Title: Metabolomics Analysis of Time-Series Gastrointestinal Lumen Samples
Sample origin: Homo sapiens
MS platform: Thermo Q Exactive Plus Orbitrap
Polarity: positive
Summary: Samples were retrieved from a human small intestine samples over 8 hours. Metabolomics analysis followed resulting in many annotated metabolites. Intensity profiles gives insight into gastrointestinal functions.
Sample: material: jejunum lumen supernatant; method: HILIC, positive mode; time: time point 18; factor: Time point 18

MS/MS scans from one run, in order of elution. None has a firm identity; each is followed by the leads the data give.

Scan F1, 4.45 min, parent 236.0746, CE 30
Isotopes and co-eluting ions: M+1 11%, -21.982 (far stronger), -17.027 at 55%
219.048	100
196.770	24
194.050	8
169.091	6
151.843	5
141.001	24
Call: Best ion formula, uncertain: C12H14NO2S+.
Annotated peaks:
- 141.001: C6H5O2S+ (loss of C6H9N)
- 219.048: C12H11O2S+ (loss of NH3)

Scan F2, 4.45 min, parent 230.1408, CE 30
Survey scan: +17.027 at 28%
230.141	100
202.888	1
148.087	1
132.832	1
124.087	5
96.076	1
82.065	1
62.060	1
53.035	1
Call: Ion formula C12H16N5+; adduct and structure open. This scan alone may not settle the call.
Annotated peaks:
- 82.065: C5H8N+
- 124.087: C6H10N3+
- 148.087: C8H10N3+ (loss of C4H6N2)
- 230.141: C12H16N5+ (precursor)

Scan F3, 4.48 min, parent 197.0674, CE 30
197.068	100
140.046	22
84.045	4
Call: Ion C7H9N4O3+, likely [M+H]+ of C7H8N4O3; structure open. This scan alone may not settle the call. The spectrum may be mixed.
Structure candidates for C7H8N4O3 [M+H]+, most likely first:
- 1,7-dimethyluric acid, Cn1c(=O)[nH]c2[nH]c(=O)n(C)c2c1=O, p=0.14
- other, p=0.86
Annotated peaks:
- 84.045: C4H6NO+
- 140.046: C5H6N3O2+ (loss of C2H3NO)
- 197.068: C7H9N4O3+ (precursor)

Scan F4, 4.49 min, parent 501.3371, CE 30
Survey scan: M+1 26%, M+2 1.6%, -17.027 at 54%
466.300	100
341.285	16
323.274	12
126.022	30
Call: [M+NH4]+ of C26H45NO5S; best candidate, uncertain: Taurolithocholic acid, CC(CCC(=O)NCCS(=O)(=O)O)C1CCC2C3CCC4CC(O)CCC4(C)C3CCC12C.
Structure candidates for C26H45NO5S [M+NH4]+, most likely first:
- Taurolithocholic acid, CC(CCC(=O)NCCS(=O)(=O)O)C1CCC2C3CCC4CC(O)CCC4(C)C3CCC12C, p=0.59
- other, p=0.41
Annotated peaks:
- 126.022: C2H8NO3S+
- 323.274: C24H35+
- 341.285: C24H37O+
- 466.300: C26H44NO4S+ (loss of H2O + NH3)

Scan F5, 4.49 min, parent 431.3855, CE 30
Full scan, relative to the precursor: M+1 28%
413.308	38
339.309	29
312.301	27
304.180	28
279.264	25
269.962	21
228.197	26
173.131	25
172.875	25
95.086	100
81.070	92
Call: Fragments with one fitting formula: 95.086 C7H11+, 81.070 C6H9+. No confident formula. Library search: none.

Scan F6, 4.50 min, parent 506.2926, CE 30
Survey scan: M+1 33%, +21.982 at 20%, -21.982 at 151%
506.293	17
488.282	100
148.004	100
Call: Likely Taurolithocholic acid, CC(CCC(=O)NCCS(=O)(=O)O)C1CCC2C3CCC4CC(O)CCC4(C)C3CCC12C or a close isomer (C26H45NO5S, [M+Na]+).
Structure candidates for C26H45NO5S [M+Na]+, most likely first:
- Taurolithocholic acid, CC(CCC(=O)NCCS(=O)(=O)O)C1CCC2C3CCC4CC(O)CCC4(C)C3CCC12C, p=0.14
- CC(CCC(=O)NCCS(=O)(=O)O)C1CCC2C3C(O)CC4CCCCC4(C)C3CCC12C, p=0.07
- other, p=0.79
Annotated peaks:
- 488.282: C26H43NNaO4S+ (loss of H2O)
- 506.293: C26H45NNaO5S+ (precursor)

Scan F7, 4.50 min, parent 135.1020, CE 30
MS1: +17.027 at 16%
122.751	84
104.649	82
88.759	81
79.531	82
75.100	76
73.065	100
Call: Ion formula C6H15O3+; adduct and structure open. This scan alone may not settle the call. Some main peaks are unassigned, so the spectrum may be mixed.

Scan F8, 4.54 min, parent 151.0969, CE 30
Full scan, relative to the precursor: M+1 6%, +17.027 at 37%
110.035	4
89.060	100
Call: Ion C6H15O4+, likely [M+H]+ of C6H14O4; structure open.
Structure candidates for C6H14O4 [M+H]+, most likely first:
- Triethylene glycol, OCCOCCOCCO, p=0.39
- other, p=0.61
Annotated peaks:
- 89.060: C4H9O2+ (loss of C2H6O2)

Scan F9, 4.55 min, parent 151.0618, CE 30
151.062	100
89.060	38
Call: Best ion formula, uncertain: C6H7N4O+. This scan alone may not settle the call. The spectrum may be mixed.

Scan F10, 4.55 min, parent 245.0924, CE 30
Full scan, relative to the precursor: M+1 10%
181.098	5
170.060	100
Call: Ion formula C13H13N2O3+; adduct and structure open. This scan alone may not settle the call.
Structure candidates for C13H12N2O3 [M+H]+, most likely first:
- Indolyl-3-acryloylglycine, O=C(O)CNC(=O)C=Cc1c[nH]c2ccccc12, p=0.31
- other, p=0.69
Annotated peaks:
- 170.060: C11H8NO+ (loss of C2H5NO2)

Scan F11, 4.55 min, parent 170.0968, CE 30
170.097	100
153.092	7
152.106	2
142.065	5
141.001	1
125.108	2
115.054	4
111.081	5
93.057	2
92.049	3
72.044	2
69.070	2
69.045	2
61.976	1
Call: Ion formula C12H12N+; adduct and structure open. The spectrum may be mixed.

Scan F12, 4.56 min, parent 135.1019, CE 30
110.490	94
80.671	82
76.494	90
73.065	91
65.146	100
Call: Ion formula C6H15O3+; adduct and structure open. This scan alone may not settle the call. Some main peaks are unassigned, so the spectrum may be mixed.

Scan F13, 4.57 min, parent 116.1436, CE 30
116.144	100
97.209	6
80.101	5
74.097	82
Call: Ion C7H18N+, likely [M+H]+ of C7H17N; structure open. This scan alone may not settle the call.
Structure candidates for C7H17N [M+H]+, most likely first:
- CCCN(CC)CC, p=0.34
- N-methyl-N-propylpropan-1-amine, CCCN(C)CCC, p=0.16
- N-methyl-N-propan-2-ylpropan-1-amine, CCCN(C)C(C)C, p=0.07
- other, p=0.43
Annotated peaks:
- 74.097: C4H12N+ (loss of C3H6)
- 116.144: C7H18N+ (precursor)

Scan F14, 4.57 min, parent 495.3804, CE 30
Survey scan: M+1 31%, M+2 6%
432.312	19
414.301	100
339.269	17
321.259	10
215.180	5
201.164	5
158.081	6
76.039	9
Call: Ion C28H51N2O5+, likely [M+NH4]+ of C28H47NO5; structure open.
Structure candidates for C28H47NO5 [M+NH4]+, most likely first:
- CCOC(=O)CNC(=O)CCC(C)C1CCC2C3CCC4CC(O)CCC4(C)C3CC(O)C12C, p=0.06
- CCOC(=O)CNC(=O)CCC(C)C1CCC2C3C(O)CC4CC(O)CCC4(C)C3CCC12C, p=0.06
- CCOC1CCC2(C)C(C1)CC(O)C1C2CCC2(C)C(C(C)CCC(=O)NCC(=O)O)CCC12 (in silico), p=0.03
- other, p=0.85
Annotated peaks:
- 76.039: C2H6NO2+
- 158.081: C7H12NO3+
- 201.164: C15H21+
- 215.180: C16H23+
- 414.301: C26H40NO3+ (loss of C2H11NO2)
- 432.312: C26H42NO4+ (loss of C2H9NO)

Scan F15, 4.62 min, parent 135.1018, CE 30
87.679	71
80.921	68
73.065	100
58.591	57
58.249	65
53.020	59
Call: Ion C6H15O3+, likely [M+H]+ of C6H14O3; structure open. Some main peaks are unassigned, so the spectrum may be mixed.

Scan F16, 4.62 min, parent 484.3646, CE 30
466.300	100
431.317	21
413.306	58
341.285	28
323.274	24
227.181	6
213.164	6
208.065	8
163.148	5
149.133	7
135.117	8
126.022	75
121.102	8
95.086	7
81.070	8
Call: Best ion formula, uncertain: C27H50NO6+. Some main peaks are unassigned, so the spectrum may be mixed. The spectrum may be mixed.

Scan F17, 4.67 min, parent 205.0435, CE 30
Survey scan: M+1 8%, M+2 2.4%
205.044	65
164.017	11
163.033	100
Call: Ion C10H9N2OS+, likely [M+H]+ of C10H8N2OS; structure open.
Annotated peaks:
- 163.033: C8H7N2S+ (loss of C2H2O)
- 164.017: C8H6NOS+ (loss of C2H3N)
- 205.044: C10H9N2OS+ (precursor)

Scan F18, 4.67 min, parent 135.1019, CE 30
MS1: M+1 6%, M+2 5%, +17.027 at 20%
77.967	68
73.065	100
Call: Ion C6H15O3+, likely [M+H]+ of C6H14O3; structure open. Likely class: Organooxygen compounds. This scan alone may not settle the call.
Structure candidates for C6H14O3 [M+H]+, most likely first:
- 2-(2-Ethoxyethoxy)ethanol, CCOCCOCCO, p=0.37
- other, p=0.63
Annotated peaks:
- 73.065: C4H9O+ (loss of C2H6O2)

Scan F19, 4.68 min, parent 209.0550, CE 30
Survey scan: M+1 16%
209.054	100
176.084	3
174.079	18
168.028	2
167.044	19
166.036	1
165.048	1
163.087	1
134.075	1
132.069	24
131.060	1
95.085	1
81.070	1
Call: Mass differences fit C2H2O to 167.044. No confident formula. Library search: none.
